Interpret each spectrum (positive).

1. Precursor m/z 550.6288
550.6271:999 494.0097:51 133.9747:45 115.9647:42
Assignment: Likely inorganic or metal-containing ion. Confidence 0.80. Retention 684 s.

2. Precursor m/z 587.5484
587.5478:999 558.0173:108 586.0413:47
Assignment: Composition C36H72N2NaO2+; not identified further. Another ion of the same compound would help confirm this. Retention 672 s.

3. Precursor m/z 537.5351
282.2794:999[C18H36NO+] 299.3050:218[C18H39N2O+] 283.2826:173 281.2954:161[C18H37N2+] 300.3094:45 537.5327:29[precursor] 203.0553:29
Assignment: [M+H]+ of C34H68N2O2; a weak lead is N-[2-(hexadecanoylamino)ethyl]hexadecanamide, CCCCCCCCCCCCCCCC(=O)NCCNC(=O)CCCCCCCCCCCCCCC or something close to it. Likely class: Fatty Acyls. Confidence 0.57. Retention 654 s.
Chance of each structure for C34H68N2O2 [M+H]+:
  57% N-[2-(hexadecanoylamino)ethyl]hexadecanamide, CCCCCCCCCCCCCCCC(=O)NCCNC(=O)CCCCCCCCCCCCCCC
  43% none of these

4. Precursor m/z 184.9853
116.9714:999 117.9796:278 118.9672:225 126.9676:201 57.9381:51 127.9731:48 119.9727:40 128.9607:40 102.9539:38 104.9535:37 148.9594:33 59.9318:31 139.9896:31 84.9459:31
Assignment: Likely inorganic or metal-containing ion. Confidence 0.80. Retention 709 s.

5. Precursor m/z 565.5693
310.3112:999[C20H40NO+] 282.2798:857[C18H36NO+] 299.3066:301[C18H39N2O+] 327.3350:247 311.3125:225 283.2848:194 281.2957:130[C18H37N2+] 309.3279:103[C20H41N2+] 565.5758:99 300.3135:90 328.3411:63 115.9657:38 563.3750:28
Assignment: [M+H]+ of C36H72N2O2; a weak lead is N-[2-(hexadecanoylamino)ethyl]octadecanamide, CCCCCCCCCCCCCCCCCC(=O)NCCNC(=O)CCCCCCCCCCCCCCC or something close to it. Likely class: Fatty Acyls. Confidence 0.52. Retention 669 s.
Chance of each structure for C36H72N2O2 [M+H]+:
  43% N-[2-(hexadecanoylamino)ethyl]octadecanamide, CCCCCCCCCCCCCCCCCC(=O)NCCNC(=O)CCCCCCCCCCCCCCC
  57% none of these

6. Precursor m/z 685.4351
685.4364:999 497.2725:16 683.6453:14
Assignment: Ion formula probably C42H63NaO4P+. Another ion of the same compound would help confirm this. Retention 706 s.

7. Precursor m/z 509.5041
282.2787:999[C18H36NO+] 254.2482:954[C16H32NO+] 283.2816:312 271.2743:278[C16H35N2O+] 299.3053:245[C18H39N2O+] 253.2606:207 281.2954:134[C18H37N2+] 226.2191:110 255.2520:110 310.3102:87[C20H40NO+] 300.3091:53 272.2752:49
Assignment: [M+H]+ of C32H64N2O2; a weak lead is N-[2-(tetradecanoylamino)ethyl]hexadecanamide, CCCCCCCCCCCCCCCC(=O)NCCNC(=O)CCCCCCCCCCCCC or something close to it. Likely class: Fatty Acyls. Confidence 0.50. Retention 669 s.
Chance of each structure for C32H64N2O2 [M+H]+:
  50% N-[2-(tetradecanoylamino)ethyl]hexadecanamide, CCCCCCCCCCCCCCCC(=O)NCCNC(=O)CCCCCCCCCCCCC
  50% none of these

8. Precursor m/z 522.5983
522.5965:999[precursor] 270.3167:58[C18H40N+] 165.0919:54
Assignment: Composition C36H76N+; not identified further. Likely class: Organonitrogen compounds. A better scan would help confirm this. Confidence 0.90. Retention 593 s.

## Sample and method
MS platform: maXis
This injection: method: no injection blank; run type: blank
Title: GFOP - Food - Plate15 grain
Repository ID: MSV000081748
